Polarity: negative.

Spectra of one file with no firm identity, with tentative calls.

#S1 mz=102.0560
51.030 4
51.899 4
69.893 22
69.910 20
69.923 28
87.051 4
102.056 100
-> Ion C4H8NO2-, likely [M-H]- of C4H9NO2; structure open.

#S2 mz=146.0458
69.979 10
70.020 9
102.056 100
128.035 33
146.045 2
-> Likely glutamic acid, NC(CCC(=O)O)C(=O)O (C5H9NO4, [M-H]-).
Fragment ions: 102.056 C4H8NO2- | 128.035 C5H6NO3- | 146.045 C5H8NO4- precursor
Possible structures for C5H9NO4 [M-H]- (probability): glutamic acid, NC(CCC(=O)O)C(=O)O 0.71 | 3-Aminopentanedioic acid, NC(CC(=O)O)CC(=O)O 0.06 | threo-beta-Methylaspartic acid, CC(C(=O)O)C(N)C(=O)O 0.05 | something else 0.18

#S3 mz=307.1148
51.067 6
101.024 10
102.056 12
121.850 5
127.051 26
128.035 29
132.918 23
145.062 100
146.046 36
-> Ion C11H19N2O8-, likely [M-H]- of C11H20N2O8; structure open.
Fragment ions: 101.024 C4H5O3- | 102.056 C4H8NO2- | 127.051 C5H7N2O2- | 128.035 C5H6NO3- | 145.062 C5H9N2O3- | 146.046 C5H8NO4-

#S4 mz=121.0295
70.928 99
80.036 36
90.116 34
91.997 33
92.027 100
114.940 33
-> Ion C7H5O2-, likely [M-H]- of C7H6O2; structure open. Much of the strong signal is not assigned to this ion.

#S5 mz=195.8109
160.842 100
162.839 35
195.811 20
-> Reads as inorganic or metal-containing ion.

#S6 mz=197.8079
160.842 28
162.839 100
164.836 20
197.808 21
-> Reads as inorganic or metal-containing ion.

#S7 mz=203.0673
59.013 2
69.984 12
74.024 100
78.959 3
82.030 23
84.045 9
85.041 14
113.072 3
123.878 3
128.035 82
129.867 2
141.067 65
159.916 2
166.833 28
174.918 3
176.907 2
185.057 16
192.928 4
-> Ion formula probably C7H11N2O5-. The call may need more than this one scan.
Fragment ions: 74.024 C2H4NO2- | 82.030 C4H4NO- | 84.045 C4H6NO- | 85.041 C3H5N2O- | 128.035 C5H6NO3- | 141.067 C6H9N2O2- | 185.057 C7H9N2O4-
Possible structures for C7H12N2O5 [M-H]- (probability): Glutamylglycine, NC(CCC(=O)NCC(=O)O)C(=O)O 0.18 | something else 0.82

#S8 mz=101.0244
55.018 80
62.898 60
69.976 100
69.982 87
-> Ion formula C4H5O3-; adduct and structure open.

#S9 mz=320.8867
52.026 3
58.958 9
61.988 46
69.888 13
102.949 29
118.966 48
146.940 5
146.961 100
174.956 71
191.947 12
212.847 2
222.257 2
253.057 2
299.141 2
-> Reads as inorganic or metal-containing ion.

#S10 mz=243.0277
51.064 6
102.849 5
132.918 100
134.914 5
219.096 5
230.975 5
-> Reads as inorganic or metal-containing ion.

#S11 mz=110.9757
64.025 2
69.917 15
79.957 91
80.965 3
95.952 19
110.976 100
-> Likely Methyl bisulfate, COS(=O)(=O)O (CH4O4S, [M-H]-).
Possible structures for CH4O4S [M-H]- (probability): Methyl bisulfate, COS(=O)(=O)O 0.80 | something else 0.20

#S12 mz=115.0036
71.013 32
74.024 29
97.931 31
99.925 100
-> Ion C4H3O4-, likely [M-H]- of C4H4O4; structure open. Much of the strong signal is not assigned to this ion.

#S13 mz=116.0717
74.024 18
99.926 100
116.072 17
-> Ion C5H10NO2-, likely [M-H]- of C5H11NO2; structure open. Much of the strong signal is not assigned to this ion.

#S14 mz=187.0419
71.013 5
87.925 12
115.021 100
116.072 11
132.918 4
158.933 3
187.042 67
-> Unassigned.

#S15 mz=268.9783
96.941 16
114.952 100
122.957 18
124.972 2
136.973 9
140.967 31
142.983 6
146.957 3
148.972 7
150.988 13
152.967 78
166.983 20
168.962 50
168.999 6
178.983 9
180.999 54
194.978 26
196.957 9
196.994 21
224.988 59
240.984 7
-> Reads as inorganic or metal-containing ion.

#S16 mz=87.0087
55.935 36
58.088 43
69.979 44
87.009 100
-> Ion formula probably C3H3O3-.

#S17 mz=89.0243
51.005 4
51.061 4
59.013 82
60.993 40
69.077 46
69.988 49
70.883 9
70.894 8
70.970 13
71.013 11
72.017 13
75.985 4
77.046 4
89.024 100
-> [M-H]- of C3H6O3; a weak lead is Glyceraldehyde, O=CC(O)CO or something close to it.
Fragment ions: 59.013 C2H3O2- | 60.993 CHO3- | 71.013 C3H3O2- | 89.024 C3H5O3- precursor
Possible structures for C3H6O3 [M-H]- (probability): Glyceraldehyde, O=CC(O)CO 0.33 | 3-hydroxypropionic acid, O=C(O)CCO 0.05 | 2-(hydroxymethyl)oxiran-2-ol, OCC1(O)CO1 0.04 | something else 0.58

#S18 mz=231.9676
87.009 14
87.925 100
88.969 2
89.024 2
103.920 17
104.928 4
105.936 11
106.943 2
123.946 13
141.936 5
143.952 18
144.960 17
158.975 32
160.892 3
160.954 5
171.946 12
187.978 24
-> Reads as inorganic or metal-containing ion.

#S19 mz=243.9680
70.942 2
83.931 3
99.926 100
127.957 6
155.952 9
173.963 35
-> Reads as inorganic or metal-containing ion.

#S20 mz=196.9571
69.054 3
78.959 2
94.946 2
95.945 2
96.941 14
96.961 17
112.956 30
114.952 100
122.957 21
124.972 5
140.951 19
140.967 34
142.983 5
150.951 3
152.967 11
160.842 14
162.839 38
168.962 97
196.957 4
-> Reads as inorganic or metal-containing ion.

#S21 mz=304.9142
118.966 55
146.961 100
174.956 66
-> Reads as inorganic or metal-containing ion.

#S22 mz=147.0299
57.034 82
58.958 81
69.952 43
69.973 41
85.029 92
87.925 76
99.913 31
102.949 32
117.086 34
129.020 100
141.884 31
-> Ion C5H7O5-, likely [M-H]- of C5H8O5; structure open. Much of the strong signal is not assigned to this ion.
